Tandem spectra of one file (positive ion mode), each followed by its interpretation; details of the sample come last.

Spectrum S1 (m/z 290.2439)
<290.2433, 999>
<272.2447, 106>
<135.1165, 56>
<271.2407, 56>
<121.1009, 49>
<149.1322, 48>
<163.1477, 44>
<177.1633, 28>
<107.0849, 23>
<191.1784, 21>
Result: No formula scored well. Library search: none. Retention time: 24.2 min.

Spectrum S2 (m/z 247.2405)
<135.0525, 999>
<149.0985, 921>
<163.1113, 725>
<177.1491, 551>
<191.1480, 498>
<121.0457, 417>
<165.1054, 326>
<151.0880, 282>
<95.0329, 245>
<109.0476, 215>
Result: Ion formula C18H31+; adduct and structure open. This scan alone may not settle the call. Some main peaks are unassigned, so the spectrum may be mixed. Retention time: 25.5 min.

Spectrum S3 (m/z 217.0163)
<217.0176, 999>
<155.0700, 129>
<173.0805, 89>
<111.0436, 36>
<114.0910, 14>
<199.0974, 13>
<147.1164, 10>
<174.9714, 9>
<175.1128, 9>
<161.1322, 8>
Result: Fragments with one fitting formula: 111.0436 C6H7O2+. No formula scored well. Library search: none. Retention time: 23.9 min.

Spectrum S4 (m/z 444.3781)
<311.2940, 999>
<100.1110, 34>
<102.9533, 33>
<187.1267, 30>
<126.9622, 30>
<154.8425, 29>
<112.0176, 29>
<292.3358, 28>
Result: Tentative formulas, best first: C24H50N3O4+ 0.13. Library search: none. Retention time: 26.3 min.

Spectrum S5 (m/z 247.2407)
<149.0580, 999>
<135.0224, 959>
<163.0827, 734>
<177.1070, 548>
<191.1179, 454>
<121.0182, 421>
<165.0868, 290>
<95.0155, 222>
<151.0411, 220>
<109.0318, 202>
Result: Ion formula C18H31+; adduct and structure open. This scan alone may not settle the call. Some main peaks are unassigned, so the spectrum may be mixed. Retention time: 26.5 min.

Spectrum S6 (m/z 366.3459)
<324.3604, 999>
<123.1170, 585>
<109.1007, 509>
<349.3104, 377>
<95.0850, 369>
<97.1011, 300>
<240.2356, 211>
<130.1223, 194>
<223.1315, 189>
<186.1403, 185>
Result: Fragments with one fitting formula: 130.1223 C7H16NO+, 123.1170 C9H15+, 109.1007 C8H13+, 97.1011 C7H13+, 95.0850 C7H11+. No formula scored well. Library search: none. Retention time: 26.2 min.

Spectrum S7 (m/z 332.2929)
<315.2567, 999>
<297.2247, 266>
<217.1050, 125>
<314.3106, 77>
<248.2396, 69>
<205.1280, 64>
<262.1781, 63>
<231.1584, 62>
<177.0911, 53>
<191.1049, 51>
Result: Best ion formula, uncertain: C22H38NO+. Retention time: 26.5 min.

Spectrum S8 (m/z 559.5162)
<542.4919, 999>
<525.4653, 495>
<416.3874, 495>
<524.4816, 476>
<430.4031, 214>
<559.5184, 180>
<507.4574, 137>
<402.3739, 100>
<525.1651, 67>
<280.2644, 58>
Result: Mass differences fit NH3 to 542.4919, H2O + NH3 to 524.4816. Best ion formula, uncertain: C36H67N2O2+. Retention time: 23.3 min.

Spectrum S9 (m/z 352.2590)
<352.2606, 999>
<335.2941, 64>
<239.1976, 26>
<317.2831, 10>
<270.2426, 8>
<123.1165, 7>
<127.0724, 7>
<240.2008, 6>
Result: Ion formula C22H35NNaO+; adduct and structure open. This ion alone may not settle the call. Retention time: 22.1 min.

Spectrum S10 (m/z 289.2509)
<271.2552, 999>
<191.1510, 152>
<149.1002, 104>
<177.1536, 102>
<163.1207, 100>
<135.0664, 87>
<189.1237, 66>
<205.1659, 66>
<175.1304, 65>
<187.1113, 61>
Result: Ion formula C20H33O+; adduct and structure open. This scan alone may not settle the call. Some main peaks are unassigned, so the spectrum may be mixed. Retention time: 23.1 min.

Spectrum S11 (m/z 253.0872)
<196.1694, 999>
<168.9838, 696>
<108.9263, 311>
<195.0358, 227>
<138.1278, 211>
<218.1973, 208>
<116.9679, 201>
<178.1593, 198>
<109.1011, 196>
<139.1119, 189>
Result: No formula scored well. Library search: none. Retention time: 26.2 min.

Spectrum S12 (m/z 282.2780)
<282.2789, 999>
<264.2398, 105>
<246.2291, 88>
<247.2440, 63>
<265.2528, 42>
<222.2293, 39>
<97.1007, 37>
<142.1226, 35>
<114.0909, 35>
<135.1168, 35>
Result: Mass differences fit NH3 to 265.2528. Peaks explained: 265.2528 C18H33O+, 142.1226 C8H16NO+, 97.1007 C7H13+. Ion formula C18H36NO+; adduct and structure open. Retention time: 23.4 min.

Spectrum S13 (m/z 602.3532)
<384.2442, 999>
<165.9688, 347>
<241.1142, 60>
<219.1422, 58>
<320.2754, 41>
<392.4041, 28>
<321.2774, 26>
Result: [M+Na]+ of C34H49N3O5, probably Cn1c(=O)n(Cc2cc(C(C)(C)C)c(O)c(C(C)(C)C)c2)c(=O)n(Cc2cc(C(C)(C)C)c(O)c(C(C)(C)C)c2)c1=O. This scan alone may not settle the call. Retention time: 25.8 min.
Structure candidates for C34H49N3O5 [M+Na]+, most likely first: Cn1c(=O)n(Cc2cc(C(C)(C)C)c(O)c(C(C)(C)C)c2)c(=O)n(Cc2cc(C(C)(C)C)c(O)c(C(C)(C)C)c2)c1=O 73% | other 27%

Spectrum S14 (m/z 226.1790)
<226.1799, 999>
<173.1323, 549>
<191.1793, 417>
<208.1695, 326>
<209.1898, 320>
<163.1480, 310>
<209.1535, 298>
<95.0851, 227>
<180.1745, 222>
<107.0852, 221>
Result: Mass differences fit NH3 to 209.1535, H2O to 208.1695, CH2O2 to 180.1745. Ion formula C13H24NO2+; adduct and structure open. This scan alone may not settle the call. Retention time: 26.4 min.

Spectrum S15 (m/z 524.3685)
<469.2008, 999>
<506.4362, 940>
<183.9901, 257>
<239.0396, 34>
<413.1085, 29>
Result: Best ion formula, uncertain: C26H55NO7P+. Some main peaks are unassigned, so the spectrum may be mixed. Retention time: 23.4 min.

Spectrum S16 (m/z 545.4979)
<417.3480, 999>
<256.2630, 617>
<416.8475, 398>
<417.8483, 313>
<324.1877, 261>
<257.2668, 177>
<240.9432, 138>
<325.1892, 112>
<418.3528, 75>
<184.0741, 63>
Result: Best ion formula, uncertain: C33H66N2NaO2+. This ion alone may not settle the call. Retention time: 23.9 min.

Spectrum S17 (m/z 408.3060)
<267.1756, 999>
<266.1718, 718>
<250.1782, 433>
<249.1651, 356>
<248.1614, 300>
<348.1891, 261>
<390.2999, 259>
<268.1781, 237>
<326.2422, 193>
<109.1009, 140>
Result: Fragments with one fitting formula: 109.1009 C8H13+. No formula scored well. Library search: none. Retention time: 26.3 min.

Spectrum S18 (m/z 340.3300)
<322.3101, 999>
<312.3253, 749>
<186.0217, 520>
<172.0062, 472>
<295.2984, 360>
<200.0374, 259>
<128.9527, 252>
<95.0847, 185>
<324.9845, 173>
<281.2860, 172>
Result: No formula scored well. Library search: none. Retention time: 25.6 min.

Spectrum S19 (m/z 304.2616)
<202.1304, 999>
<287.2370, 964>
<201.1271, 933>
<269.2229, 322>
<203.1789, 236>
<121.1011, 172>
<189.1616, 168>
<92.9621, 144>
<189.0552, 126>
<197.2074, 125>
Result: Mass differences fit NH3 to 287.2370. Fragments with one fitting formula: 121.1011 C9H13+. No formula scored well. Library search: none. Retention time: 22.3 min.

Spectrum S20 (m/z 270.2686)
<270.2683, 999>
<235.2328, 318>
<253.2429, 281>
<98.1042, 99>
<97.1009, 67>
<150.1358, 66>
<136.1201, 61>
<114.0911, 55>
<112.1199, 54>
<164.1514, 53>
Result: Mass differences fit NH3 to 253.2429, H2O + NH3 to 235.2328. No formula scored well. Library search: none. Retention time: 22.3 min.

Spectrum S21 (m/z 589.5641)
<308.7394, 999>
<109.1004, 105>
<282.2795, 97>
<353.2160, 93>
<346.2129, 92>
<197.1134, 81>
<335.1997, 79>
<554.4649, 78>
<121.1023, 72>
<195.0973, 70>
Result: Best ion formula, uncertain: C38H73N2O2+. This scan alone may not settle the call. Some main peaks are unassigned, so the spectrum may be mixed. Retention time: 25.8 min.

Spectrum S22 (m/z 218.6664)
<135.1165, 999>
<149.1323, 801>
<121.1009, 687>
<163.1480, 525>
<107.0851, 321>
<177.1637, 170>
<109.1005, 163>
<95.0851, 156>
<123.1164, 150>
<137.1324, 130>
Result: No formula scored well. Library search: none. Retention time: 25.0 min.

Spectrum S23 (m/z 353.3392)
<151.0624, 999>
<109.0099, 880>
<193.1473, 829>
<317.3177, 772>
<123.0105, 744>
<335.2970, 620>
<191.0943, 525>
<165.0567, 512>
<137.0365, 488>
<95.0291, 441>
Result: Ion formula C23H45O2+; adduct and structure open. This scan alone may not settle the call. Some main peaks are unassigned, so the spectrum may be mixed. Retention time: 23.9 min.

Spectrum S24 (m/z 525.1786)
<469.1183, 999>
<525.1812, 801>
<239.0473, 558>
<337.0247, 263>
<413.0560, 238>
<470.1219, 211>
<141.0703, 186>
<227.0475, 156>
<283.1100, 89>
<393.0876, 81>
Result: Mass differences fit C4H8 to 469.1183. Main product ions: 469.1183 C21H27O8P2+, 413.0560 C17H19O8P2+, 239.0473 C11H12O4P+. Ion C25H35O8P2+, likely [M+H]+ of C25H34O8P2; structure open. Retention time: 23.1 min.
Structure candidates for C25H34O8P2 [M+H]+, most likely first: CC(C)(C)c1ccc(OP2(=O)OCC3(CO2)COP(=O)(Oc2ccc(C(C)(C)C)cc2)OC3)cc1 (in silico) 12% | CC(C)(C)c1ccccc1OP1(=O)OCC2(CO1)COP(=O)(Oc1ccccc1C(C)(C)C)OC2 (in silico) 5% | other 83%

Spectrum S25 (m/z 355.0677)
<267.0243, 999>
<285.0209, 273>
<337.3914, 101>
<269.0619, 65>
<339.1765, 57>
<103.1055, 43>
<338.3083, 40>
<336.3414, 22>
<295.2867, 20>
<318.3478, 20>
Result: Reads as siloxane background ion. This scan alone may not settle the call. Retention time: 21.8 min.

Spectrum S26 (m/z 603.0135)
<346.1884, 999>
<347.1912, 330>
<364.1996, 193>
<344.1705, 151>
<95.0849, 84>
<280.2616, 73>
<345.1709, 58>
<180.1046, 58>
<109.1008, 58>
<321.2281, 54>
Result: Fragments with one fitting formula: 109.1008 C8H13+, 95.0849 C7H11+. No formula scored well. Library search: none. Retention time: 24.7 min.

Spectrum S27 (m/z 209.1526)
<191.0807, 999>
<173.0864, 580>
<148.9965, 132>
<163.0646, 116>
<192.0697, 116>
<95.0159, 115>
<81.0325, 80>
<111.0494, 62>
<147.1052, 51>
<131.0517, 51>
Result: Ion formula C13H21O2+; adduct and structure open. This scan alone may not settle the call. Some main peaks are unassigned, so the spectrum may be mixed. Retention time: 26.6 min.

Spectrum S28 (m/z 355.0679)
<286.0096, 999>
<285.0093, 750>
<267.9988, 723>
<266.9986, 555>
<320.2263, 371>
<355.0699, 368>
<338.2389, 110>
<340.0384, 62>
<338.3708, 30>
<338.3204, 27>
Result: Reads as siloxane background ion. Retention time: 25.5 min.

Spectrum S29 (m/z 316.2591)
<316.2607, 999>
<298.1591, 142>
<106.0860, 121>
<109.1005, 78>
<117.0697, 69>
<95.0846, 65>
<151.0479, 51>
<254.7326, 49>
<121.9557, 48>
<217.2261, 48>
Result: Ion formula C19H35NNaO+; adduct and structure open. This ion alone may not settle the call. Retention time: 23.8 min.

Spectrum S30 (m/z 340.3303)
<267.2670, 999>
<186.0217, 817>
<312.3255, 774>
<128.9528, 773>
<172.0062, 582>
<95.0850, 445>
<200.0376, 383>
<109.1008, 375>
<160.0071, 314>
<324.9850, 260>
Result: Fragments with one fitting formula: 109.1008 C8H13+, 95.0850 C7H11+. No formula scored well. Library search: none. Retention time: 24.4 min.

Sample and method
Sample origin: Homo sapiens
Mass spectrometer: LTQ Orbitrap Velos
Material: Calu-3 2B4 cells
Method: lipidomics, positive mode
Time: 7 hours
Treatment: MERS-CoV expressing RFP infection
Data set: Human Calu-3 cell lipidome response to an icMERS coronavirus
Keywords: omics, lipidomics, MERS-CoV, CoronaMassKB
